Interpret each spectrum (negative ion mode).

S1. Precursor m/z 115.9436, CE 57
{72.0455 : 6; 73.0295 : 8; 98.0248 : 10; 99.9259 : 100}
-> No confident formula. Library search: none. The spectrum may be mixed. tR 433 s.

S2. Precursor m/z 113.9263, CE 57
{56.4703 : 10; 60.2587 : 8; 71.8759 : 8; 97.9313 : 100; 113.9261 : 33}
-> Reads as inorganic or metal-containing ion. This scan alone may not settle the call. tR 442 s.

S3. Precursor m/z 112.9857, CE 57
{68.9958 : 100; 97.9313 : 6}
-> Precursor loses CO2 to 68.9958. Likely Trifluoroacetic acid, O=C(O)C(F)(F)F (C2HF3O2, [M-H]-). tR 433 s.
Candidates for C2HF3O2 [M-H]-, with the chance of each: 0.82 Trifluoroacetic acid, O=C(O)C(F)(F)F; 0.18 not listed

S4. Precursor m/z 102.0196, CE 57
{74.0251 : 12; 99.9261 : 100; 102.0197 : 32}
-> Ion C3H4NO3-, likely [M-H]- of C3H5NO3; structure open. The spectrum may be mixed. tR 439 s.

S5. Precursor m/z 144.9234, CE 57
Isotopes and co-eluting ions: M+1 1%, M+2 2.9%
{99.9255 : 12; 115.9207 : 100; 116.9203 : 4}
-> Reads as inorganic or metal-containing ion. tR 441 s.

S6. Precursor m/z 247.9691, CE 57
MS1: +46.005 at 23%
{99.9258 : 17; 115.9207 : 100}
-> Reads as inorganic or metal-containing ion. tR 441 s.

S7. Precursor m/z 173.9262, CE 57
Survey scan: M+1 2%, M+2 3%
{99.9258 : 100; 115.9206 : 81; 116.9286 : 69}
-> Reads as metal adduct ion. tR 430 s.

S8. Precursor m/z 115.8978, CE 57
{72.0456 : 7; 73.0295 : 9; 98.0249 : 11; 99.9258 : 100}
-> No confident formula. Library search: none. The spectrum may be mixed. tR 432 s.

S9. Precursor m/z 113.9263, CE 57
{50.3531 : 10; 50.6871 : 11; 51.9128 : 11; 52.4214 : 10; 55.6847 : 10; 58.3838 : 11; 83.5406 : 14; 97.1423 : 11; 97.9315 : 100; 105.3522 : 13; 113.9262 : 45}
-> Reads as inorganic or metal-containing ion. This scan alone may not settle the call. tR 436 s.

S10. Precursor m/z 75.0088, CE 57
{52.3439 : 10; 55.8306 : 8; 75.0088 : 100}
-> Ion formula C2H3O3-; adduct and structure open. May be an in-source fragment. tR 440 s.

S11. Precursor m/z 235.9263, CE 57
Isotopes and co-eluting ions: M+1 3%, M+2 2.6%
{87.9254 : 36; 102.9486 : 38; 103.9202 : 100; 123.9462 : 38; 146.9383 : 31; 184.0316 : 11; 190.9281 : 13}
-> Reads as inorganic or metal-containing ion. tR 437 s.

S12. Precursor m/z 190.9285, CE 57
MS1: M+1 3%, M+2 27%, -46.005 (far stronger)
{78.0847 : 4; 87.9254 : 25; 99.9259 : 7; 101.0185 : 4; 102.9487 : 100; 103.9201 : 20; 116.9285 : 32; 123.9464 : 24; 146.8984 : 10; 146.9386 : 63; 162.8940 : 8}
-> Reads as inorganic or metal-containing ion. tR 437 s.

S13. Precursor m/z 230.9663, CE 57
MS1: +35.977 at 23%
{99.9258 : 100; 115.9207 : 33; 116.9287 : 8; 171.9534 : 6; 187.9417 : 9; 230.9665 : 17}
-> Reads as inorganic or metal-containing ion. tR 441 s.

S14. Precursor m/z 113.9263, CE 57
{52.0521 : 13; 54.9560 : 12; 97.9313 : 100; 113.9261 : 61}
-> Reads as inorganic or metal-containing ion. tR 431 s.

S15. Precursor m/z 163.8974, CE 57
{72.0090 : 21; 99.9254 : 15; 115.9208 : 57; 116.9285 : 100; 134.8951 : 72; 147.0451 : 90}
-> Reads as inorganic or metal-containing ion. tR 434 s.

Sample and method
Organism listed for the study: Eggerthella lenta
Mass spectrometer: Thermo Q Exactive HF hybrid Orbitrap
Sample: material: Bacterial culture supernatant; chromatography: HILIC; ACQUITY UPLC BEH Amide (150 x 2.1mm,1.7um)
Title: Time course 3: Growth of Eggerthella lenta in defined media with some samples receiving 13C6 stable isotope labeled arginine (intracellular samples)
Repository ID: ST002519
